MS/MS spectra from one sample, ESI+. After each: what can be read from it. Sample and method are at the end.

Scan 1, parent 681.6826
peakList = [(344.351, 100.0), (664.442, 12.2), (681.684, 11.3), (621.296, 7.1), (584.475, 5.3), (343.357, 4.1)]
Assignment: Ranked ion formulas (unconfirmed): C43H89N2O3+ 0.47. RT = 278 s

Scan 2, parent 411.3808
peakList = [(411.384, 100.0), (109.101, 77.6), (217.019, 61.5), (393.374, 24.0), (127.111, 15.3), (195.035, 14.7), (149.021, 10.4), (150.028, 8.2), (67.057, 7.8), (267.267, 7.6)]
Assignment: Tentative composition C26H51O3+. Confidence 0.58. RT = 280 s.
Annotated peaks: 109.101: C8H13+ | 127.111: C8H15O+ | 267.267: C18H35O+ | 393.374: C26H49O2+ | 411.384: C26H51O3+ (precursor)

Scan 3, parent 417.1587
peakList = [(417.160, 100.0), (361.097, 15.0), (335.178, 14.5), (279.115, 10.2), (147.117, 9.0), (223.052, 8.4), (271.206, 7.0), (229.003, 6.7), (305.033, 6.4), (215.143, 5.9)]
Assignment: Likely formula C19H30O6P2 ([M+H]+, ion C19H31O6P2+). Confidence 0.87. RT = 282 s.
Ranked candidates for C19H30O6P2 [M+H]+: 0.49 CC(C)(C)c1ccc(OP2OCC3(COP(O)OC3)CO2)c(C(C)(C)C)c1 | 0.51 not listed
Annotated peaks: 147.117: C11H15+ | 215.143: C15H19O+ | 229.003: C5H11O6P2+ | 305.033: C11H15O6P2+ | 335.178: C19H28O3P+ | 361.097: C15H23O6P2+ | 417.160: C19H31O6P2+ (precursor)

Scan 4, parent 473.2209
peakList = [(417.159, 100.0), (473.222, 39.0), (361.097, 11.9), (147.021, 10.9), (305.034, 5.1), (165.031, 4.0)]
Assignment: Losses from the precursor: C4H8 to 417.159. Ranked ion formulas (unconfirmed): C23H39O6P2+ 0.24. RT = 282 s

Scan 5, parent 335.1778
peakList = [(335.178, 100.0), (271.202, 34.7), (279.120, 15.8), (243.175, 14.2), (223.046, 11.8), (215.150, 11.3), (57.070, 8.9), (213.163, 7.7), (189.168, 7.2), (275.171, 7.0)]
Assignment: Tentative composition C19H28O3P+. Possibly formed in the source. RT = 284 s

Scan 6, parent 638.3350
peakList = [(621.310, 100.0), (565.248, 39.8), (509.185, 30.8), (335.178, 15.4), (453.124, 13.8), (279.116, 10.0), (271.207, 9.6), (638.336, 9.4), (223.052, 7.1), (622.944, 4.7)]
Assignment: Tentative composition C33H54NO7P2+. Confidence 0.59. RT = 286 s.
Ranked candidates for C33H50O7P2 [M+NH4]+: 0.39 CC(C)(C)c1ccc(OP2OCC3(CO2)COP(=O)(Oc2ccc(C(C)(C)C)cc2C(C)(C)C)OC3)c(C(C)(C)C)c1 | 0.61 not listed
Annotated peaks: 223.052: C11H12O3P+ | 271.207: C19H27O+ | 453.124: C21H27O7P2+ | 509.185: C25H35O7P2+ | 565.248: C29H43O7P2+ | 621.310: C33H51O7P2+ | 638.336: C33H54NO7P2+ (precursor)

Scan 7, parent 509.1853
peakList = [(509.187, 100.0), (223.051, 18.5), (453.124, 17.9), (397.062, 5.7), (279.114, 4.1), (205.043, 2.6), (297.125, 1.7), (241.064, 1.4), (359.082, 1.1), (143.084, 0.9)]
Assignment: Likely metal adduct ion. Confidence 0.66. RT = 289 s

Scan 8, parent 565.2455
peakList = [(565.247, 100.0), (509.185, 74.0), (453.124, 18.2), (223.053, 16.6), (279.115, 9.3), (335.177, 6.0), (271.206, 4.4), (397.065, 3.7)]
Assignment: Tentative composition C29H43O7P2+. Confidence 0.58. RT = 289 s.
Annotated peaks: 271.206: C19H27O+ | 453.124: C21H27O7P2+ | 509.185: C25H35O7P2+ | 565.247: C29H43O7P2+ (precursor)

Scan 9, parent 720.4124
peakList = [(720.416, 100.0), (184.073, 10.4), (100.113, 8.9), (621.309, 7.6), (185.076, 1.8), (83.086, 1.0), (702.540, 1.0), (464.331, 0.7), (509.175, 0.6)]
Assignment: Small ions: 100.113 C6H14N+, 83.086 C6H11+. RT = 291 s

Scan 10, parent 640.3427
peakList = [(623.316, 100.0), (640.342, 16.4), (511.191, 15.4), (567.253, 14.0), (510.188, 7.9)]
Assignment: Losses from the precursor: NH3 to 623.316. Ranked ion formulas (unconfirmed): C31H50N3O11+ 0.22. RT = 296 s

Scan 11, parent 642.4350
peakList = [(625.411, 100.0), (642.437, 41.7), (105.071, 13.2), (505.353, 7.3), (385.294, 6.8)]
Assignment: Tentative composition C38H60NO7+. Confidence 0.51. RT = 304 s.
Ranked candidates for C38H56O7 [M+NH4]+: 0.10 CCCCCCCCCCCCCCCC(=O)OCC(O)C1OC(c2ccc(C)cc2)OC2COC(c3ccc(C)cc3)OC21 (in silico) | 0.90 not listed
Annotated peaks: 105.071: C8H9+ | 385.294: C22H41O5+ | 505.353: C30H49O6+ | 625.411: C38H57O7+ | 642.437: C38H60NO7+ (precursor)

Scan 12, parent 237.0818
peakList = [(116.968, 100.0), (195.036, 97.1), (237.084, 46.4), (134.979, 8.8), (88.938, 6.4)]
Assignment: Probably not a sample metabolite as such: calcium adduct ion, CaC8H21O3S+. Confidence 0.93. RT = 305 s

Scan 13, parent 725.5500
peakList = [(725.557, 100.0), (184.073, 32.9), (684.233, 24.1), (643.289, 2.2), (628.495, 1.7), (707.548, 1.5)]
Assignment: Likely formula C41H77N2O6P ([M+H]+, ion C41H78N2O6P+). Confidence 0.86. RT = 307 s.
Annotated peaks: 184.073: C5H15NO4P+ | 707.548: C41H76N2O5P+ | 725.557: C41H78N2O6P+ (precursor)

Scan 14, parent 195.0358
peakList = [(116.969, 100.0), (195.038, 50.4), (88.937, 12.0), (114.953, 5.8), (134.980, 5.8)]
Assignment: Likely inorganic or metal-containing ion. Confidence 0.80. RT = 307 s

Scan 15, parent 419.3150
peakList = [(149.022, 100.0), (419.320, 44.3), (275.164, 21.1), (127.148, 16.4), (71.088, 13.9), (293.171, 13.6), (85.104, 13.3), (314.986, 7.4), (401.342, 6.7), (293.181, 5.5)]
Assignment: Tentative composition C26H43O4+. Possibly formed in the source. Confidence 0.65. RT = 308 s.
Annotated peaks: 127.148: C9H19+ | 149.022: C8H5O3+ | 275.164: C17H23O3+ | 419.320: C26H43O4+ (precursor)

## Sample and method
Organism: Homo sapiens
Time: 3 months
Clinical group: no significant arthralgia, stayed on therapy
Method: positive mode
Material: serum
Treatment: aromatase inhibitor therapy
Data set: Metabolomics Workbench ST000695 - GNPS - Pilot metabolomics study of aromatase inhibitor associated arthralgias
